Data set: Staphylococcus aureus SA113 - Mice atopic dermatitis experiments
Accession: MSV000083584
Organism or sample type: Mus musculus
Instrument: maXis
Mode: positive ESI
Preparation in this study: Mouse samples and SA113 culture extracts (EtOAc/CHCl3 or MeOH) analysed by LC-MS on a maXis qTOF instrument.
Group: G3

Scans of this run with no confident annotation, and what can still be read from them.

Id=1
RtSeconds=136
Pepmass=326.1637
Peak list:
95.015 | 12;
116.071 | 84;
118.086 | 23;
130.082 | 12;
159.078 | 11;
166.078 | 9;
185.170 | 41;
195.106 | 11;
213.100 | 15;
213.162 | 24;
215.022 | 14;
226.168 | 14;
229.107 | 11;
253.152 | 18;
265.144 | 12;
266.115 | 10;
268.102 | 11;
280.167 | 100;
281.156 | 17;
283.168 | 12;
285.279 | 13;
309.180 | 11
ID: By mass alone: 118.086 C5H12NO2+, 116.071 C5H10NO2+.

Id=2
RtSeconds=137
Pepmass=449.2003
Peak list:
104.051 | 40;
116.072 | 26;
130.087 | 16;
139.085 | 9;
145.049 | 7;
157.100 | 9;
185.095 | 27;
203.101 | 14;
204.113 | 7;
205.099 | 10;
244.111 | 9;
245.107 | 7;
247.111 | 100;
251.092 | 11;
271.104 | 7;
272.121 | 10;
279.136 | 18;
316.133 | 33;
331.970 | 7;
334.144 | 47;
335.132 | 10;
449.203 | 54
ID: Ion C18H33N4O7S+, likely [M+H]+ of C18H32N4O7S; structure open. A better scan would help confirm this.
Fragment ions: 449.203 C18H33N4O7S+ (precursor); 272.121 C15H18N3S+; 271.104 C10H15N4O5+; 251.092 C13H15O5+; 247.111 C10H19N2O3S+; 205.099 C11H13N2O2+; 204.113 C11H14N3O+; 203.101 C8H15N2O4+; 157.100 C12H13+; 145.049 C6H9O4+; 139.085 C7H11N2O+; 130.087 C6H12NO2+; 116.072 C5H10NO2+; 104.051 C7H6N+
Candidates for C18H32N4O7S [M+H]+, with the chance of each: CSCCC(NC(=O)C(NC(=O)C(N)C(C)O)C(C)O)C(=O)N1CCCC1C(=O)O (0.31); not listed (0.69)

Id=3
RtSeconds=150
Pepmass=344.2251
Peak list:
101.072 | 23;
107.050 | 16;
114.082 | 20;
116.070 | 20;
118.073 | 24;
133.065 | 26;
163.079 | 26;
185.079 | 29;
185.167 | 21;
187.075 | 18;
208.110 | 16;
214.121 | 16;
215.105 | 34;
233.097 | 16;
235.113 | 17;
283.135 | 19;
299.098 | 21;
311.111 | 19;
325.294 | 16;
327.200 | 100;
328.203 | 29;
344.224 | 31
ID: The ion is C14H34NO8+. A better scan would help confirm this. Some main peaks are unassigned, so the spectrum may be mixed.

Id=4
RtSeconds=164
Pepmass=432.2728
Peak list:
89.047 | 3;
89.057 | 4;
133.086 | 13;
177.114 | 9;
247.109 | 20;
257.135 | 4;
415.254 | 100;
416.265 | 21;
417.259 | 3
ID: Tentatively Nonaethylene glycol, OCCOCCOCCOCCOCCOCCOCCOCCOCCO (C18H38O10, [M+NH4]+).
Fragment ions: 415.254 C18H39O10+; 177.114 C8H17O4+; 133.086 C6H13O3+
Candidates for C18H38O10 [M+NH4]+, with the chance of each: Nonaethylene glycol, OCCOCCOCCOCCOCCOCCOCCOCCOCCO (0.62); not listed (0.38)

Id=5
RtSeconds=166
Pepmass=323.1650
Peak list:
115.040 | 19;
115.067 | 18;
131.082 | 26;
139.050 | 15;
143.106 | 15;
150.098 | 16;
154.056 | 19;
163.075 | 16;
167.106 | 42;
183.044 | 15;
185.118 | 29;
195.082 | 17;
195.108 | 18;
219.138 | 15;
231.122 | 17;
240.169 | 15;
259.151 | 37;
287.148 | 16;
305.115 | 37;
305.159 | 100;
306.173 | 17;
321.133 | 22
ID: Precursor loses H2O to 305.159, 2 H2O to 287.148, CH2O2 + H2O to 259.151, C6H12O6 to 143.106.

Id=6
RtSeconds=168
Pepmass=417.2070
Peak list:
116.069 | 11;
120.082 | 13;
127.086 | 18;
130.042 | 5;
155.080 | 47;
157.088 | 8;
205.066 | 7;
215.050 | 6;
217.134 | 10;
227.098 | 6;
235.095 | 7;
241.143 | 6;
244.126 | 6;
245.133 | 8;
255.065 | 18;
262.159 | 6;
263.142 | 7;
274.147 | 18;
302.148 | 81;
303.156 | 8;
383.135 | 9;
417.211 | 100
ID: Ion C21H29N4O5+, likely [M+H]+ of C21H28N4O5; structure open. A better scan would help confirm this.
Fragment ions: 417.211 C21H29N4O5+ (precursor); 302.148 C16H20N3O3+; 262.159 C19H20N+; 255.065 C15H11O4+; 245.133 C19H17+; 217.134 C13H17N2O+; 205.066 C15H9O+; 127.086 C6H11N2O+; 120.082 C8H10N+
Candidates for C21H28N4O5 [M+H]+, with the chance of each: NCC(=O)N1CCCC1C(=O)NC(Cc1ccccc1)C(=O)N1CCCC1C(=O)O (in silico) (0.11); not listed (0.89)

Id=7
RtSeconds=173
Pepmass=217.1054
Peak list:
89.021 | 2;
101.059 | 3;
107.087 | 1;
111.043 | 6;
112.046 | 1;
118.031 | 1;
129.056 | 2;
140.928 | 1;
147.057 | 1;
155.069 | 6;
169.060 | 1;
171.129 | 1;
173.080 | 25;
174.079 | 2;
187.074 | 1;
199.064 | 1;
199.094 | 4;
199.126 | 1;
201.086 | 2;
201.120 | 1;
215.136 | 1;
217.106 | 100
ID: Tentative composition C10H17O5+.
Fragment ions: 217.106 C10H17O5+ (precursor); 173.080 C8H13O4+; 155.069 C8H11O3+; 129.056 C6H9O3+; 111.043 C6H7O2+; 101.059 C5H9O2+
Candidates, with the chance of each: 6-[2-(2-hydroxyethoxy)ethoxy]-6-oxohexanoic acid, O=C(O)CCCCC(=O)OCCOCCO as [M+H-H2O]+ (0.09); Lactone G (AA-DEG), O=C1CCCCC(=O)OCCOCCO1 as [M+H]+ (0.05); not listed (0.86)

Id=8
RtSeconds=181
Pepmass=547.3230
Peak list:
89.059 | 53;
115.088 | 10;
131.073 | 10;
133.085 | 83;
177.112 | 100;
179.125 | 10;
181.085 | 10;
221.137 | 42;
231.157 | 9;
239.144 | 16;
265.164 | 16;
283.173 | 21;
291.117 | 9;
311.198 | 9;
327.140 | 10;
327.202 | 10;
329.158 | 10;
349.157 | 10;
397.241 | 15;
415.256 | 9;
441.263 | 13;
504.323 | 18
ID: Tentative composition C24H51O13+. This ion alone may not settle the call.
Fragment ions: 415.256 C18H39O10+; 397.241 C18H37O9+; 327.202 C14H31O8+; 283.173 C12H27O7+; 265.164 C12H25O6+; 239.144 C17H19O+; 231.157 C12H23O4+; 221.137 C10H21O5+; 181.085 C10H13O3+; 177.112 C8H17O4+; 133.085 C6H13O3+; 89.059 C4H9O2+

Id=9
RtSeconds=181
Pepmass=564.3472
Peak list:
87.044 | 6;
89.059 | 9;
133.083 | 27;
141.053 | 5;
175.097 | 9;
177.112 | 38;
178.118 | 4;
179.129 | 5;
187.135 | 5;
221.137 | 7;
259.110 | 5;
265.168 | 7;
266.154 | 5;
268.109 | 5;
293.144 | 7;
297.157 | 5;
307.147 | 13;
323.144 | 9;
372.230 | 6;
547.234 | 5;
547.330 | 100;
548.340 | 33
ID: By mass alone: 89.059 C4H9O2+, 87.044 C4H7O2+.

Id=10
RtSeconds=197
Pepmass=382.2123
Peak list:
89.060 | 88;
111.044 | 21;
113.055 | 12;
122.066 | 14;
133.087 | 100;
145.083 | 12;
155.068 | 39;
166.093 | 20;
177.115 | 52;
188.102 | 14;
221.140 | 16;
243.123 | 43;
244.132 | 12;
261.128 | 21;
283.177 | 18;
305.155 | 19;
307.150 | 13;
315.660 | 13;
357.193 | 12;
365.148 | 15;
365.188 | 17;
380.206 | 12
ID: Precursor loses NH3 to 365.188. By mass alone: 89.060 C4H9O2+. Commonly read as 89.060 (polyethylene glycol unit), though other structures fit.

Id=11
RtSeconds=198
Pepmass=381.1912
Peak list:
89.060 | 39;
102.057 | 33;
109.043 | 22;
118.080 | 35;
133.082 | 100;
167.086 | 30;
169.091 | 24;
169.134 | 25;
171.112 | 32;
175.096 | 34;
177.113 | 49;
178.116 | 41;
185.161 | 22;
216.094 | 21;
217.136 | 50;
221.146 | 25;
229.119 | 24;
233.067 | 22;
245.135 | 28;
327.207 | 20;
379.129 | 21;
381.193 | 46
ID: Precursor loses C8H13NO5 to 178.116. By mass alone: 102.057 C4H8NO2+, 89.060 C4H9O2+. Commonly read as 89.060 (polyethylene glycol unit), though other structures fit.

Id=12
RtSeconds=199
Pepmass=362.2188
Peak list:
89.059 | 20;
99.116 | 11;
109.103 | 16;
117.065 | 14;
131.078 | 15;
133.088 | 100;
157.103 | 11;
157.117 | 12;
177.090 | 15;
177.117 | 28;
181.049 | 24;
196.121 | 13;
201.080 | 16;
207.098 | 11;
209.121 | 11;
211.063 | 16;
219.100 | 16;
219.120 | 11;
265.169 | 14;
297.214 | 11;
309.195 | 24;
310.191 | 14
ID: By mass alone: 117.065 C4H9N2O2+, 109.103 C8H13+, 99.116 C7H15+, 89.059 C4H9O2+. Commonly read as 89.059 (polyethylene glycol unit), though other structures fit.

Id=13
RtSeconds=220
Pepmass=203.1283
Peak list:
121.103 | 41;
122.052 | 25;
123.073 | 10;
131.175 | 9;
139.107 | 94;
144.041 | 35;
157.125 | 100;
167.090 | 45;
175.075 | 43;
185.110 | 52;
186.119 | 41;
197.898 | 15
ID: Precursor loses CH2O2 to 157.125.

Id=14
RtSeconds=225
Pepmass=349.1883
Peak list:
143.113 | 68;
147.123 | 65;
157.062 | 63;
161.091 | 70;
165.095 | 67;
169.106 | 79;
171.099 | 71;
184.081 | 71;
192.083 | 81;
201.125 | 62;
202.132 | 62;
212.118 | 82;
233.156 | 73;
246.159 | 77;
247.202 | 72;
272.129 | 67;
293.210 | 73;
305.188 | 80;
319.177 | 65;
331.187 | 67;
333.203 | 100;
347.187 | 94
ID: By mass alone: 161.091 C6H13N2O3+.

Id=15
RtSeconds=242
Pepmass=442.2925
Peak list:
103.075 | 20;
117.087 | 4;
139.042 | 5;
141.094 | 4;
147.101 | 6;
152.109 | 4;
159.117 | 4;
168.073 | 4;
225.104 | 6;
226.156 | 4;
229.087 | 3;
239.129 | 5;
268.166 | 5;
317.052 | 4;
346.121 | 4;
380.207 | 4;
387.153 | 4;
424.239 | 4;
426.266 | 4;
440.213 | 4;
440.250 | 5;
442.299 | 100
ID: By mass alone: 152.109 C9H14NO+.

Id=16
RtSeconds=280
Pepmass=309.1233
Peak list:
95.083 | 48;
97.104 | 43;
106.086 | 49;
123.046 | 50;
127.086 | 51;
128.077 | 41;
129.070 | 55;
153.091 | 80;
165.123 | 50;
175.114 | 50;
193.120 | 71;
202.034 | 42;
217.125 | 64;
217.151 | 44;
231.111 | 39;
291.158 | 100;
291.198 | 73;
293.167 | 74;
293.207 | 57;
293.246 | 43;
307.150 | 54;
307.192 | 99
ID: By mass alone: 106.086 C4H12NO2+.

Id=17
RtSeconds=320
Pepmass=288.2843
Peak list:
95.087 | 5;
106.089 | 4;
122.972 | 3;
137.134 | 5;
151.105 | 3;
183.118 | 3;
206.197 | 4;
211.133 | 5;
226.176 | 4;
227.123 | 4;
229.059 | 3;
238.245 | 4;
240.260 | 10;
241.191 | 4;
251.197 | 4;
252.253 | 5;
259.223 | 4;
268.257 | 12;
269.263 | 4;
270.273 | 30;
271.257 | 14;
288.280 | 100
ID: Unknown.

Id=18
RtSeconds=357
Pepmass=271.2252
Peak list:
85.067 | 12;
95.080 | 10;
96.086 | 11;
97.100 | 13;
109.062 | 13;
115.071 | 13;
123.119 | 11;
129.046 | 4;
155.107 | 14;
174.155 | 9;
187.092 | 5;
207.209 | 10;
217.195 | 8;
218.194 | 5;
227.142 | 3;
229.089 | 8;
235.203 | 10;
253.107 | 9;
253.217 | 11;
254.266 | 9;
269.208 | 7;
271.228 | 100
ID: Tentative composition C16H31O3+. A better scan would help confirm this.

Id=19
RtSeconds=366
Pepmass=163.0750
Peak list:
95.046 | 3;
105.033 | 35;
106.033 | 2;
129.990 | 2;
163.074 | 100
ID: Ion C10H11O2+, likely [M+H]+ of C10H10O2; structure open.
Fragment ions: 163.074 C10H11O2+ (precursor); 105.033 C7H5O+
Candidates for C10H10O2 [M+H]+, with the chance of each: Benzoylacetone, CC(=O)CC(=O)c1ccccc1 (0.31); 1-(7-methoxycyclohepta-1,3,4,6-tetraen-1-yl)ethanone, COC1=CC=C=CC=C1C(C)=O (0.16); Allyl benzoate, C=CCOC(=O)c1ccccc1 (0.14); not listed (0.39)

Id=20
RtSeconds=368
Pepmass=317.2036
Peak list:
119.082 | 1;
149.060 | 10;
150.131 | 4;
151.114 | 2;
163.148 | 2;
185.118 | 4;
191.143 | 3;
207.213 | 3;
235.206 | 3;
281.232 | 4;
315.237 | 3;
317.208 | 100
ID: Tentative composition C18H30NaO3+. This ion alone may not settle the call.
Fragment ions: 317.208 C18H30NaO3+ (precursor); 207.213 C15H27+; 191.143 C13H19O+; 185.118 C10H17O3+; 163.148 C12H19+; 151.114 C10H15O+; 149.060 C9H9O2+

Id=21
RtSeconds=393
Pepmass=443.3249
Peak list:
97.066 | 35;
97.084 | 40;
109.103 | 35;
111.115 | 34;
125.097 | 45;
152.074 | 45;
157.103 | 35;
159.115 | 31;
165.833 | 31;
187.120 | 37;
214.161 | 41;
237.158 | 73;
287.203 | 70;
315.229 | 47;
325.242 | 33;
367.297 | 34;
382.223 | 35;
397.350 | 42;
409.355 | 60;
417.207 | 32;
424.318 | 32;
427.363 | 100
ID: By mass alone: 111.115 C8H15+, 109.103 C8H13+.

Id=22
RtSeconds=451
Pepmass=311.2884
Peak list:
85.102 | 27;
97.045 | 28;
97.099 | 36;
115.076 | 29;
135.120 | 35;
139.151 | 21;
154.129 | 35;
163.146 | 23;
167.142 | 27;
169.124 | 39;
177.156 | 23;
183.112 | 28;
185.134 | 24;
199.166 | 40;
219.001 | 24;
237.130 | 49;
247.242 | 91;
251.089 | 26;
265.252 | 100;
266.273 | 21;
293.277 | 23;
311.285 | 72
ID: Precursor loses C2H6O to 265.252. By mass alone: 85.102 C6H13+.
